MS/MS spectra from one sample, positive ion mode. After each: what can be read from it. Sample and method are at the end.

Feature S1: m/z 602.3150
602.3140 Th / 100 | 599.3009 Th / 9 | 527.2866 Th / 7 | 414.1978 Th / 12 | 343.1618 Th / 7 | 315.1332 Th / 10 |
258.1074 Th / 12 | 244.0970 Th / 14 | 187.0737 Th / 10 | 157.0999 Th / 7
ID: Precursor loses C2H5NO2 to 527.2866. It comes off at 2.1 min.

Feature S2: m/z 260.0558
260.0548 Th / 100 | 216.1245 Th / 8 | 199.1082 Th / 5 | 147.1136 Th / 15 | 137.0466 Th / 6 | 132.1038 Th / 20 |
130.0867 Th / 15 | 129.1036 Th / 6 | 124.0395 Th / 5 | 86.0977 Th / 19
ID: Unassigned. It comes off at 0.3 min.

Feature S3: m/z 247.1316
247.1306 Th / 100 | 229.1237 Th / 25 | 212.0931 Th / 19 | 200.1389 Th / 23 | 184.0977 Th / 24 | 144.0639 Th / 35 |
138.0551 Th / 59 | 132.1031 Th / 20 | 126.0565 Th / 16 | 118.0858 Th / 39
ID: C10H19N2O5+; most likely C10H18N2O5 as [M+H]+. No structure assigned. A better scan would help confirm this. Confidence 0.72. It comes off at 1.0 min.
Chance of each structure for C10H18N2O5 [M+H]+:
  gamma-glutamylvaline, CC(C)C(NC(=O)CCC(N)C(=O)O)C(=O)O: 27%
  2-amino-5-[[(1S)-1-carboxybutyl]amino]-5-oxopentanoic acid, CCCC(NC(=O)CCC(N)C(=O)O)C(=O)O: 19%
  something else: 54%
Peak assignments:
  247.1306: precursor
  212.0931: C10H14NO4+
  184.0977: C9H14NO3+
  138.0551: C7H8NO2+
  132.1031: C6H14NO2+
  126.0565: C6H8NO2+
  118.0858: C5H12NO2+

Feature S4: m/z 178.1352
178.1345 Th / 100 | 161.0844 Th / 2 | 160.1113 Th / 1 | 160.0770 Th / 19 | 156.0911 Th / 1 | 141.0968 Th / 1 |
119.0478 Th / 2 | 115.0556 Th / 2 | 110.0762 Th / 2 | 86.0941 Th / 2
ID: Ion formula probably C10H16N3+. Another ion of the same compound would help confirm this. It comes off at 2.0 min.

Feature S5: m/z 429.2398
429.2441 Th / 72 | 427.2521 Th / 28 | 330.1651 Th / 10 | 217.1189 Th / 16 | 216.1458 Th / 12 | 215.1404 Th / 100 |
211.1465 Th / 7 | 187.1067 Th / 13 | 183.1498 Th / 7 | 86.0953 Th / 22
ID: Fragments with one fitting formula: 86.0953 C5H12N+. Commonly read as 86.0953 (leucine or isoleucine immonium), though other structures fit. Candidate ion formulas, none certain: C24H33N2O5+ (score 0.16, explains 82%). It comes off at 2.0 min.

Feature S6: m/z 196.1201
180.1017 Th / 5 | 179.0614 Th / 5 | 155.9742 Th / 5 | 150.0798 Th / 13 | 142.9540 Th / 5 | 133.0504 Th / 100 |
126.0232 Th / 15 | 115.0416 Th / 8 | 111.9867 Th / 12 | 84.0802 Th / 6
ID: C7H18NO5+; most likely C7H14O5 as [M+NH4]+. No structure assigned. A better scan would help confirm this. Confidence 0.75. It comes off at 0.8 min.
Peak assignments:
  133.0504: C5H9O4+
  115.0416: C5H7O3+

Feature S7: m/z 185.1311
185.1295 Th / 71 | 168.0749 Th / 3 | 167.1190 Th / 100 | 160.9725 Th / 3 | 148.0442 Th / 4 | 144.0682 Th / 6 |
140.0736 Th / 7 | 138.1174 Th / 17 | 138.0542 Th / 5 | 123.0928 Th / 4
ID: Candidate ion formulas, none certain: C9H17N2O2+ (score 0.69, explains 48%). Assuming C9H17N2O2+: assigned ions: 167.1190 C9H15N2O+, 123.0928 C7H11N2+. It comes off at 0.7 min.

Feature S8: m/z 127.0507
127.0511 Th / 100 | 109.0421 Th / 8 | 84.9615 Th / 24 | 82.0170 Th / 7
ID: C5H7N2O2+; most likely C5H6N2O2 as [M+H]+. No structure assigned. It comes off at 0.8 min.

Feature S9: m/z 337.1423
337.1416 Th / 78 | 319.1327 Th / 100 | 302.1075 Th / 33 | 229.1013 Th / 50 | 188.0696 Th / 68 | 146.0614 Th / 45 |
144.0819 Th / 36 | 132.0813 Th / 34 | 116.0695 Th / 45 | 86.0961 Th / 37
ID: C16H21N2O6+; most likely C16H20N2O6 as [M+H]+. No structure assigned. Confidence 0.78. It comes off at 1.9 min.
Chance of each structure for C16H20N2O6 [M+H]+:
  NC(Cc1cn(C2OC(CO)C(O)C2O)c2ccccc12)C(=O)O (in silico): 11%
  something else: 89%
Peak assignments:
  337.1416: precursor
  319.1327: C16H19N2O5+
  302.1075: C16H16NO5+
  229.1013: C13H13N2O2+
  146.0614: C9H8NO+
  144.0819: C10H10N+
  132.0813: C9H10N+
  86.0961: C5H12N+

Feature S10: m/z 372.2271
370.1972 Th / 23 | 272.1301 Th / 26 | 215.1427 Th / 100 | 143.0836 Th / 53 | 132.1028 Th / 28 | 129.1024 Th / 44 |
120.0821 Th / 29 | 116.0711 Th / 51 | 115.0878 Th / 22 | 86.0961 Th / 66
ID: Fragments with one fitting formula: 116.0711 C5H10NO2+, 115.0878 C5H11N2O+, 86.0961 C5H12N+. Commonly read as 86.0961 (leucine or isoleucine immonium), though other structures fit. It comes off at 2.2 min.

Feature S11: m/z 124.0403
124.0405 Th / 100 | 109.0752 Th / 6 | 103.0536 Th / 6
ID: Ion formula probably C6H6NO2+. A better scan would help confirm this. It comes off at 1.5 min.

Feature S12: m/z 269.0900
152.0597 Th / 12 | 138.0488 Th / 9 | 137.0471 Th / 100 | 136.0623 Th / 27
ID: Likely Inosine, O=c1nc[nH]c2c1ncn2C1OC(CO)C(O)C1O (C10H12N4O5, [M+H]+). Class: Purine nucleosides. Confidence 0.89. It comes off at 1.0 min.
Chance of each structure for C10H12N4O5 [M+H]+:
  Inosine, O=c1nc[nH]c2c1ncn2C1OC(CO)C(O)C1O: 89%
  something else: 11%
Peak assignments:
  137.0471: C5H5N4O+ from *n1cnc2c(=O)nc[nH]c21
  136.0623: C4H10NO4+

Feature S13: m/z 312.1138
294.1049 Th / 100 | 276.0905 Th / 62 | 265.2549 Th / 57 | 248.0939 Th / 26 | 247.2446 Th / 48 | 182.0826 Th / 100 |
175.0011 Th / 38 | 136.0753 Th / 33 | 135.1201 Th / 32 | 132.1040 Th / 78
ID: C11H22NO7S+; most likely C11H21NO7S as [M+H]+. No structure assigned. Confidence 0.74. It comes off at 0.5 min.
Peak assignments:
  294.1049: C11H20NO6S+
  276.0905: C11H18NO5S+
  248.0939: C10H18NO4S+
  182.0826: C9H12NO3+
  136.0753: C8H10NO+
  132.1040: C6H14NO2+

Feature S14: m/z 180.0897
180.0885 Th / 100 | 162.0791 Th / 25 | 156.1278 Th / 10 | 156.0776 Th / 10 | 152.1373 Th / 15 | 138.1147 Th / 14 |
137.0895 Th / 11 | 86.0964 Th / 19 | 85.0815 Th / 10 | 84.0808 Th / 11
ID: Precursor loses H2O to 162.0791. Fragments with one fitting formula: 86.0964 C5H12N+, 84.0808 C5H10N+. Commonly read as 86.0964 (leucine or isoleucine immonium), 84.0808 (lysine or pipecolate immonium), though other structures fit. It comes off at 1.3 min.

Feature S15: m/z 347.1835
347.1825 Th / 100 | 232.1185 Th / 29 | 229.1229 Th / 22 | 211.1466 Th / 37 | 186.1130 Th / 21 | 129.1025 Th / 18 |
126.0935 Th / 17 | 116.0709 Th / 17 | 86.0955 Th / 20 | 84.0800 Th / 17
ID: Fragments with one fitting formula: 116.0709 C5H10NO2+, 86.0955 C5H12N+, 84.0800 C5H10N+. Commonly read as 86.0955 (leucine or isoleucine immonium), 84.0800 (lysine or pipecolate immonium), though other structures fit. Candidate ion formulas, none certain: C15H27N2O7+ (score 0.17, explains 89%). It comes off at 2.0 min.

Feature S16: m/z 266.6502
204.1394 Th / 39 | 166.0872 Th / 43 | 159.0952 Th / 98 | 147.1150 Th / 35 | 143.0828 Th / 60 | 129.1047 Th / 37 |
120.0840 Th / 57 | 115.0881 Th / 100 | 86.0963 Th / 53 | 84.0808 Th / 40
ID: Unknown. It comes off at 1.9 min.

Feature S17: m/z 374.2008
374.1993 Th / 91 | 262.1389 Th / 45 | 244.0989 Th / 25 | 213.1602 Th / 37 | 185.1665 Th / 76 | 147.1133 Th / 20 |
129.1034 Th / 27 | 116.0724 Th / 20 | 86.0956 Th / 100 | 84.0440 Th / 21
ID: Fragments with one fitting formula: 116.0724 C5H10NO2+, 86.0956 C5H12N+. Commonly read as 86.0956 (leucine or isoleucine immonium), though other structures fit. It comes off at 1.8 min.

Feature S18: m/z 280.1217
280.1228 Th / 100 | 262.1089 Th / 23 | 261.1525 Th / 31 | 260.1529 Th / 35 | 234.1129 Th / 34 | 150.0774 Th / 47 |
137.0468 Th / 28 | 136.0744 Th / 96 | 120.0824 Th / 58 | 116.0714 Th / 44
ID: Ion formula probably C14H18NO5+. A better scan would help confirm this. Confidence 0.71. It comes off at 1.7 min.
Peak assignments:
  280.1228: precursor
  262.1089: C14H16NO4+
  234.1129: C13H16NO3+
  150.0774: C5H12NO4+
  137.0468: C4H9O5+
  120.0824: C8H10N+
  116.0714: C5H10NO2+

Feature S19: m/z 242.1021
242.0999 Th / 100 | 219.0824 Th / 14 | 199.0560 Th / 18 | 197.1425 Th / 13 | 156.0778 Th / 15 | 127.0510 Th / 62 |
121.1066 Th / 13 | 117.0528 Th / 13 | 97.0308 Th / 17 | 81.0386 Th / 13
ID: Fragments with one fitting formula: 97.0308 C5H5O2+. It comes off at 1.4 min.

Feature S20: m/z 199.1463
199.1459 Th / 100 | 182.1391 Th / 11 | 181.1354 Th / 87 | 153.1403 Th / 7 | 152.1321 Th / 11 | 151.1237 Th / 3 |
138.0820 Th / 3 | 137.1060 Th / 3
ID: Ion formula probably C10H19N2O2+. Confidence 0.85. It comes off at 1.6 min.
Peak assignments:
  199.1459: precursor
  181.1354: C10H17N2O+
  153.1403: C9H17N2+

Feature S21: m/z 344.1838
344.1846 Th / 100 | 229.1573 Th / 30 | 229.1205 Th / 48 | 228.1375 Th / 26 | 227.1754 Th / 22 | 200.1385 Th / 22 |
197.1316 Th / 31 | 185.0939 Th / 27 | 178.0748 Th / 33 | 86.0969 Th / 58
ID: C15H26N3O6+; most likely C15H25N3O6 as [M+H]+. No structure assigned. A better scan would help confirm this. Confidence 0.82. It comes off at 2.0 min.
Peak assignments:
  344.1846: precursor
  229.1573: C11H21N2O3+
  229.1205: C10H17N2O4+
  228.1375: C10H18N3O3+
  227.1754: C12H23N2O2+
  200.1385: C9H18N3O2+
  197.1316: C10H17N2O2+
  185.0939: C8H13N2O3+
  86.0969: C5H12N+

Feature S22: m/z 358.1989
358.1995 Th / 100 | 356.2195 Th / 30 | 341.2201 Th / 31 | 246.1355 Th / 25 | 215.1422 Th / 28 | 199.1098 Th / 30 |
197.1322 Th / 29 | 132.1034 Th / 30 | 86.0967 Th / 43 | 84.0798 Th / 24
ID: C16H28N3O6+; most likely C16H27N3O6 as [M+H]+. No structure assigned. A better scan would help confirm this. Confidence 0.74. It comes off at 2.2 min.
Peak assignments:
  358.1995: precursor
  246.1355: C11H20NO5+
  199.1098: C9H15N2O3+
  132.1034: C6H14NO2+
  86.0967: C5H12N+
  84.0798: C5H10N+

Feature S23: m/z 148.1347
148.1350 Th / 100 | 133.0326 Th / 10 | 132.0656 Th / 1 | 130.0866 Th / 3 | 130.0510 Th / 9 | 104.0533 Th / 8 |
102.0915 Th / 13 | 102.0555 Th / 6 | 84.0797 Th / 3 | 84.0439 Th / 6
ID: Ion formula probably C7H18NO2+. A better scan would help confirm this. It comes off at 0.3 min.

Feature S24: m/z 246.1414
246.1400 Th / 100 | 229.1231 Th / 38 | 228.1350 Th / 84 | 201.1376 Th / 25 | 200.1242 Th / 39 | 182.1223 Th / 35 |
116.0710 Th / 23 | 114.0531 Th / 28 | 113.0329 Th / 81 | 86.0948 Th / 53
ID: Not annotated. It comes off at 0.6 min.

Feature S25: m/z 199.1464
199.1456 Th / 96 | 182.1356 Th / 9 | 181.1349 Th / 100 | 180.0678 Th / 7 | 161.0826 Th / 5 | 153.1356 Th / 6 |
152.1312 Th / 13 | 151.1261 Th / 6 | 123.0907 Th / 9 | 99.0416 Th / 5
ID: Ion formula probably C10H19N2O2+. A better scan would help confirm this. Confidence 0.82. It comes off at 0.8 min.
Peak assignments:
  199.1456: precursor
  181.1349: C10H17N2O+
  123.0907: C7H11N2+

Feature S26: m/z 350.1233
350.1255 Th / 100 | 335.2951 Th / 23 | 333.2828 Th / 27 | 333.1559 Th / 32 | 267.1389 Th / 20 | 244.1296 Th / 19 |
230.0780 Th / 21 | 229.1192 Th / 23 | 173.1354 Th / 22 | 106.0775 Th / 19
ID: Ion formula probably C15H21NNaO7+. Another ion of the same compound would help confirm this. It comes off at 1.4 min.

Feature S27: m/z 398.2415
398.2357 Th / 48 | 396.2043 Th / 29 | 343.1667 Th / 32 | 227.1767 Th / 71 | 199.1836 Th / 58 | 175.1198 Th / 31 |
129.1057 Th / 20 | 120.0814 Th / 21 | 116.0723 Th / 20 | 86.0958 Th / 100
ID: Fragments with one fitting formula: 116.0723 C5H10NO2+, 86.0958 C5H12N+. Commonly read as 86.0958 (leucine or isoleucine immonium), though other structures fit. It comes off at 2.2 min.

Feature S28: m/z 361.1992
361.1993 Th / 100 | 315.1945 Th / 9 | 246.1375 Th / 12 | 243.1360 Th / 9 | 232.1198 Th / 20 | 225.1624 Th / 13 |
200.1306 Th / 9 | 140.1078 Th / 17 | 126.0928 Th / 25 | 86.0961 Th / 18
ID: Ion formula probably C16H29N2O7+. A better scan would help confirm this. Confidence 0.69. It comes off at 2.3 min.
Peak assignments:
  361.1993: precursor
  315.1945: C15H27N2O5+
  243.1360: C11H19N2O4+
  232.1198: C10H18NO5+
  225.1624: C12H21N2O2+
  200.1306: C10H18NO3+
  140.1078: C8H14NO+
  126.0928: C7H12NO+
  86.0961: C5H12N+

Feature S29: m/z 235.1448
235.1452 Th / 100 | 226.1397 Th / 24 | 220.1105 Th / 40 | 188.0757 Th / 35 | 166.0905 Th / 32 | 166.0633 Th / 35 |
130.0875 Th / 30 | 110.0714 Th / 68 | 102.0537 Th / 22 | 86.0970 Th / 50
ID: Fragments with one fitting formula: 86.0970 C5H12N+. Commonly read as 86.0970 (leucine or isoleucine immonium), though other structures fit. It comes off at 1.9 min.

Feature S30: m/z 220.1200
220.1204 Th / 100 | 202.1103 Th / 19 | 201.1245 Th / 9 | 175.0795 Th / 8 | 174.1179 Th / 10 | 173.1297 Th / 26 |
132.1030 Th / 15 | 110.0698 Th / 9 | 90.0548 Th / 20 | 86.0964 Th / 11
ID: Ion formula probably C9H18NO5+. It comes off at 0.9 min.

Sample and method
Organism or sample type: Mus musculus
Instrument: maXis
Study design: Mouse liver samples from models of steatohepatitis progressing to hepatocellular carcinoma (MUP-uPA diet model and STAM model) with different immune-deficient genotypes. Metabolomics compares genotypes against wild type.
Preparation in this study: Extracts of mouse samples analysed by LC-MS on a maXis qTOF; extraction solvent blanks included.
Run details: model: MUP-uPA; genotype: Cd8a knockout
Title: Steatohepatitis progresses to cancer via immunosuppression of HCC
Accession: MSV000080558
